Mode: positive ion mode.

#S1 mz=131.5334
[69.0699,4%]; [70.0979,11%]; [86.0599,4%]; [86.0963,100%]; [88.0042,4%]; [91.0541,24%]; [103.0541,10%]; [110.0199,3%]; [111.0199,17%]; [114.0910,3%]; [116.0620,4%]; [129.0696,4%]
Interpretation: No confident match or formula. Retention 449 s.

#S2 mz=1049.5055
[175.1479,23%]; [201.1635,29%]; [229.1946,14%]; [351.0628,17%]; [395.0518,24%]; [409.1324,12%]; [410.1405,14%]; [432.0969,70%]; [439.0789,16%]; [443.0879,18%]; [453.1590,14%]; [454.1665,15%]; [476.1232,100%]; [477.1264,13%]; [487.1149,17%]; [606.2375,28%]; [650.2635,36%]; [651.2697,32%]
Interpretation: No confident match or formula. Retention 439 s.

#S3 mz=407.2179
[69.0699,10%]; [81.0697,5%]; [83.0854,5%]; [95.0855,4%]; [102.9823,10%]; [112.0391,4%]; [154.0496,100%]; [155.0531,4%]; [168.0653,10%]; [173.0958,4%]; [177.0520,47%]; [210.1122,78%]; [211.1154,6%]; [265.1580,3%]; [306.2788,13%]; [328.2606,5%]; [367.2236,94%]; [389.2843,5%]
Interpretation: By mass alone: 168.0653 C8H10NO3+, 154.0496 C7H8NO3+, 81.0697 C6H9+, 69.0699 C5H9+. Retention 446 s.

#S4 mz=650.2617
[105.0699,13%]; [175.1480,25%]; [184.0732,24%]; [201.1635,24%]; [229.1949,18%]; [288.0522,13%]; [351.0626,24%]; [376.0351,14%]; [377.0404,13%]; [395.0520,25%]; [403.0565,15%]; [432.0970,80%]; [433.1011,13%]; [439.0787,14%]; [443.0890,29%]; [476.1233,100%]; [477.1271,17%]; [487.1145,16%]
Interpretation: By mass alone: 105.0699 C8H9+. Retention 439 s.

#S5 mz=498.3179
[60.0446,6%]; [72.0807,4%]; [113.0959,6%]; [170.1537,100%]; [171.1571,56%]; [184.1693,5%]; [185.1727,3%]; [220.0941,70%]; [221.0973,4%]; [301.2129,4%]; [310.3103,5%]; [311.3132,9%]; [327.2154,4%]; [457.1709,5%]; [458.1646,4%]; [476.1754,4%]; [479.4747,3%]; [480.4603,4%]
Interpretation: By mass alone: 170.1537 C10H20NO+, 113.0959 C7H13O+, 60.0446 C2H6NO+. Retention 445 s.

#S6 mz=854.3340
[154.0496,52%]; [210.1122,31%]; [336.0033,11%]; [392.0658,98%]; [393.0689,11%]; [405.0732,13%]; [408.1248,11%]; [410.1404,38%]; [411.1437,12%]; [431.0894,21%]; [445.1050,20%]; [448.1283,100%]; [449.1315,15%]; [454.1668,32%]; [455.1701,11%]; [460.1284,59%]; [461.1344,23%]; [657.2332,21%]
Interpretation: By mass alone: 154.0496 C7H8NO3+. Retention 445 s.

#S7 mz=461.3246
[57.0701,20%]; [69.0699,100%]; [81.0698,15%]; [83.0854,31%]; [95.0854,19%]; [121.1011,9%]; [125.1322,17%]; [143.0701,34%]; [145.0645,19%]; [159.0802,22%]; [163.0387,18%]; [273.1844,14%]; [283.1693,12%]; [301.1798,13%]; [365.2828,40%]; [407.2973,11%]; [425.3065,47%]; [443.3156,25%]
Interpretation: By mass alone: 143.0701 C7H11O3+, 125.1322 C9H17+, 95.0854 C7H11+, 83.0854 C6H11+, 81.0698 C6H9+, 69.0699 C5H9+, 57.0701 C4H9+. Retention 448 s.

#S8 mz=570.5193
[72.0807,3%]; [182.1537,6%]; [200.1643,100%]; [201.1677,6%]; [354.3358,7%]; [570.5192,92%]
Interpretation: Formula candidates: C33H68N3O4+ (91% of fragment height). Retention 454 s.

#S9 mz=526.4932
[72.0807,2%]; [156.1380,73%] <C9H18NO+>; [157.1416,3%]; [170.1536,3%] <C10H20NO+>; [184.1693,32%] <C11H22NO+>; [200.1643,4%] <C11H22NO2+>; [354.3356,4%] <C22H44NO2+ (C9H20N2O lost)>; [509.4671,3%] <C31H61N2O3+ (NH3 lost)>; [526.4933,100%] <precursor>
Interpretation: Best ion formula, uncertain: C31H64N3O3+. A better scan would help confirm this. Retention 447 s.

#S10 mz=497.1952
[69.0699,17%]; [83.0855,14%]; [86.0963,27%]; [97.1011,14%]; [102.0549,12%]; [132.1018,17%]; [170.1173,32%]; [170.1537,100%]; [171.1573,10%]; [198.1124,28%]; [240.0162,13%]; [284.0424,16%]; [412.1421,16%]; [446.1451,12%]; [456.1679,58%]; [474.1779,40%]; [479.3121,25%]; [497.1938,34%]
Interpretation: By mass alone: 170.1537 C10H20NO+, 170.1173 C9H16NO2+, 132.1018 C6H14NO2+, 102.0549 C4H8NO2+, 97.1011 C7H13+, 86.0963 C5H12N+, 83.0855 C6H11+, 69.0699 C5H9+. Retention 455 s.

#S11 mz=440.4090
[62.0602,15%] <C2H8NO+>; [81.0698,13%] <C6H9+>; [102.0912,15%] <C5H12NO+>; [105.0697,13%] <C8H9+>; [107.0853,13%] <C8H11+>; [145.1010,18%] <C11H13+>; [159.1165,9%] <C12H15+>; [178.0860,16%]; [188.0552,9%]; [196.0966,42%]; [201.1635,98%] <C15H21+>; [283.2626,42%] <C18H35O2+ (C9H19NO lost)>; [300.2890,10%] <C18H38NO2+ (C9H16O lost)>; [332.1849,13%]; [340.3203,67%] <C21H42NO2+ (C6H12O lost)>; [382.2368,25%]; [400.2472,52%]; [440.4089,100%] <precursor>
Interpretation: Best ion formula, uncertain: C27H54NO3+. Retention 448 s.
Candidates for C27H53NO3 [M+H]+, with the chance of each: CCCCCCCCCCCCCCCC(=O)OCCN1C(C)(C)CC(O)CC1(C)C (in silico), p=0.14; not listed, p=0.86

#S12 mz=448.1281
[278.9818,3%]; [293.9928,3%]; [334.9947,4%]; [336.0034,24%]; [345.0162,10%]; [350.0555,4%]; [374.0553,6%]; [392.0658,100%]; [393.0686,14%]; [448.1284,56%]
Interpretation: Reads as metal adduct ion. Retention 447 s.

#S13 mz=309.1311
[55.0545,3%] <C4H7+>; [57.0702,3%] <C4H9+>; [67.0542,3%] <C5H7+>; [69.0699,5%] <C5H9+>; [71.0855,2%] <C5H11+>; [81.0698,4%] <C6H9+>; [83.0854,5%] <C6H11+>; [95.0855,6%] <C7H11+>; [97.1011,4%] <C7H13+>; [109.1010,3%] <C8H13+>; [111.0262,2%]; [121.1010,2%]; [167.0887,8%]; [212.9715,4%]; [226.9508,4%]; [230.9822,5%]; [253.9979,4%]; [309.1304,100%] <precursor>
Interpretation: Likely formula C14H22O6 ([M+Na]+, ion C14H22NaO6+). Retention 454 s.

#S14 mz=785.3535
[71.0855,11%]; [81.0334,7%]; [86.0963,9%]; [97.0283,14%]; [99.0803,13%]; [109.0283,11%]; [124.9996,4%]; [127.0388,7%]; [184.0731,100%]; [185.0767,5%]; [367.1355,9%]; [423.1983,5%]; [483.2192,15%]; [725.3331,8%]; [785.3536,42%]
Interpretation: By mass alone: 127.0388 C6H7O3+, 109.0283 C6H5O2+, 99.0803 C6H11O+, 97.0283 C5H5O2+, 86.0963 C5H12N+, 81.0334 C5H5O+, 71.0855 C5H11+. Retention 449 s.

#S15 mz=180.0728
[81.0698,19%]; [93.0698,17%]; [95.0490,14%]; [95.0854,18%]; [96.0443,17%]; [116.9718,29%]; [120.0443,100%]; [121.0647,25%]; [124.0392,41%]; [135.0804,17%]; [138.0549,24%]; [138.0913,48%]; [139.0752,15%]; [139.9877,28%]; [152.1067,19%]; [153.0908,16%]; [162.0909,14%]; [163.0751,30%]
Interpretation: By mass alone: 96.0443 C5H6NO+. Retention 447 s.

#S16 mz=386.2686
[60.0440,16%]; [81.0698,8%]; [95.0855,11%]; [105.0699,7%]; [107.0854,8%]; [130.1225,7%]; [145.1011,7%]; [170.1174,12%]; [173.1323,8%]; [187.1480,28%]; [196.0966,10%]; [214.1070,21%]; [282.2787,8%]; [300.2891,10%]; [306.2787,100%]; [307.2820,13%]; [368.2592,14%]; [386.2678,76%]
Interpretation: Likely formula C24H35NO3 ([M+H]+, ion C24H36NO3+). Retention 445 s.

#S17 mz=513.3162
[57.0702,1%] <C4H9+>; [60.0445,2%]; [69.0698,1%] <C5H9+>; [81.0699,2%] <C6H9+>; [89.0595,2%]; [95.0854,1%] <C7H11+>; [133.0856,1%]; [170.1537,10%]; [229.0830,3%] <C12H14NaO3+>; [235.0602,3%] <C12H11O5+>; [256.1922,1%]; [261.1094,9%] <C13H18NaO4+>; [354.2161,1%]; [379.3253,1%]; [385.2341,14%] <C22H34NaO4+ (C7H12O2 lost)>; [386.2423,1%] <C22H35NaO4+•>; [481.2907,2%] <C28H42NaO5+ (CH4O lost)>; [513.3181,100%] <precursor>
Interpretation: Best ion formula, uncertain: C29H46NaO6+. Retention 441 s.

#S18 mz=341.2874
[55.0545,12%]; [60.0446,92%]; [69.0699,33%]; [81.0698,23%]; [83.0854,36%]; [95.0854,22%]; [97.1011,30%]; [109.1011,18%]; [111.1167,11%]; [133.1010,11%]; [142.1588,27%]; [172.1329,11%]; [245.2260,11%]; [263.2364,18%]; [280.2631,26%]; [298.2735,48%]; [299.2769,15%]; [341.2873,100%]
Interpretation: Best ion formula, uncertain: C20H38NO3+. The selected precursor is its M+1 isotope peak. Retention 444 s.

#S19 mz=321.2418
[69.0699,3%] <C5H9+>; [71.0855,2%] <C5H11+>; [81.0698,3%] <C6H9+>; [93.0697,2%] <C7H9+>; [95.0853,5%] <C7H11+>; [99.0803,2%] <C6H11O+>; [107.0854,2%] <C8H11+>; [109.0646,3%] <C7H9O+>; [109.1010,2%] <C8H13+>; [119.0853,2%] <C9H11+>; [121.1010,3%]; [123.0802,16%] <C8H11O+ (C12H22O2 lost)>; [137.0959,2%]; [179.1427,52%] <C12H19O+ (C8H14O2 lost)>; [180.1461,3%]; [265.1794,18%] <C16H25O3+ (C4H8 lost)>; [303.2313,5%] <C20H31O2+ (H2O lost)>; [321.2416,100%] <precursor>
Interpretation: A weak lead: FA 20:4;O, C20H32O3, [M+H]+. Retention 450 s.

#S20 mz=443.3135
[57.0701,10%] <C4H9+>; [69.0699,50%] <C5H9+>; [81.0698,12%] <C6H9+>; [83.0854,21%] <C6H11+>; [93.0698,38%] <C7H9+>; [95.0854,13%] <C7H11+>; [105.0698,10%] <C8H9+>; [107.0854,19%] <C8H11+>; [109.1010,11%] <C8H13+>; [133.1011,9%] <C10H13+>; [135.0803,42%] <C9H11O+>; [147.1167,31%] <C11H15+>; [153.0908,100%] <C9H13O2+>; [207.1376,16%] <C13H19O2+>; [221.1169,91%] <C13H17O3+>; [400.1853,18%]; [425.3043,13%] <C28H41O3+ (H2O lost)>; [426.0970,9%]
Interpretation: Likely formula C28H42O4 ([M+H]+, ion C28H43O4+). Retention 453 s.

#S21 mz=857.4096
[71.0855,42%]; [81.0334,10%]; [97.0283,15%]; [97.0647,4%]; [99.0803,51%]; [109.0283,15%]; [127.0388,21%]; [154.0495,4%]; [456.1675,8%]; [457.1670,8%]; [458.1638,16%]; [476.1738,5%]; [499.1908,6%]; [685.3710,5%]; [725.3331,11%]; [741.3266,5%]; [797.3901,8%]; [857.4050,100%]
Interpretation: Precursor loses C2H4O2 to 797.3901. By mass alone: 154.0495 C7H8NO3+, 127.0388 C6H7O3+, 109.0283 C6H5O2+, 99.0803 C6H11O+, 97.0647 C6H9O+, 97.0283 C5H5O2+, 81.0334 C5H5O+, 71.0855 C5H11+. Retention 442 s.

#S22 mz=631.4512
[67.0543,12%] <C5H7+>; [69.0699,3%] <C5H9+>; [79.0542,3%] <C6H7+>; [81.0698,15%] <C6H9+>; [93.0698,6%] <C7H9+>; [95.0854,13%] <C7H11+>; [105.0697,3%] <C8H9+>; [107.0854,5%] <C8H11+>; [109.1010,7%] <C8H13+>; [121.1011,5%]; [123.1166,4%] <C9H15+>; [133.1011,3%] <C10H13+>; [135.1167,4%] <C10H15+>; [149.1322,3%] <C11H17+>; [261.2209,5%] <C18H29O+>; [335.2589,6%]; [613.4404,9%]; [631.4558,100%] <precursor>
Interpretation: Likely formula C36H64O7 ([M+Na]+, ion C36H64NaO7+). A better scan would help confirm this. Retention 452 s.

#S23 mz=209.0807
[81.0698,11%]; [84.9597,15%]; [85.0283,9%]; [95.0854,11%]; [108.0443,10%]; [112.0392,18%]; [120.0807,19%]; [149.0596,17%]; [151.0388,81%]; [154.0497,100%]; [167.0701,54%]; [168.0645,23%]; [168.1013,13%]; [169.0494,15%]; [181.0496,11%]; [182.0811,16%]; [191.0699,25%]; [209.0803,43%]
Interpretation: Precursor loses H2O to 191.0699, C2H4 to 181.0496, C2H2O to 167.0701, C2H4O2 to 149.0596. By mass alone: 169.0494 C8H9O4+, 167.0701 C9H11O3+, 154.0497 C7H8NO3+, 95.0854 C7H11+, 85.0283 C4H5O2+, 81.0698 C6H9+. Retention 446 s.

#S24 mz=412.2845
[69.0699,18%] <C5H9+>; [95.0855,10%] <C7H11+>; [143.0854,10%] <C11H11+>; [148.0602,10%]; [161.1322,10%] <C12H17+>; [170.1173,17%] <C9H16NO2+>; [182.1174,69%] <C10H16NO2+>; [196.0967,10%] <C10H14NO3+>; [213.1636,16%] <C16H21+ (C10H17NO3 lost)>; [214.1071,100%]; [225.1634,11%] <C17H21+ (C9H17NO3 lost)>; [231.1740,10%] <C16H23O+ (C10H15NO2 lost)>; [253.1947,10%] <C19H25+ (C7H13NO3 lost)>; [269.1900,10%] <C19H25O+ (C7H13NO2 lost)>; [271.2054,25%] <C19H27O+ (C7H11NO2 lost)>; [384.2900,10%] <C25H38NO2+ (CO lost)>; [394.2738,29%] <C26H36NO2+ (H2O lost)>; [412.2844,65%] <precursor>
Interpretation: Ion formula C26H38NO3+; adduct and structure open. Class: Prenol lipids. Retention 443 s.

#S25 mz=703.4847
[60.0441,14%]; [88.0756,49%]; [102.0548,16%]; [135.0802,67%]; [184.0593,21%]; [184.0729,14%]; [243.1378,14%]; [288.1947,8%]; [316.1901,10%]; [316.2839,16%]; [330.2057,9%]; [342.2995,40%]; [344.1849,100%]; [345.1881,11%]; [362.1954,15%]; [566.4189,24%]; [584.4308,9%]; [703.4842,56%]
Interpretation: By mass alone: 135.0802 C9H11O+, 102.0548 C4H8NO2+, 88.0756 C4H10NO+, 60.0441 C2H6NO+. Retention 454 s.

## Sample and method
Sample origin: Alternaria
MS platform: Q Exactive
Run details: time: 3 weeks; extract: ethyl acetate; method: C18 reverse phase, positive ESI, Q Exactive; material: fungal culture extract
Dataset: Chemical and Genetic Fungal Diversity
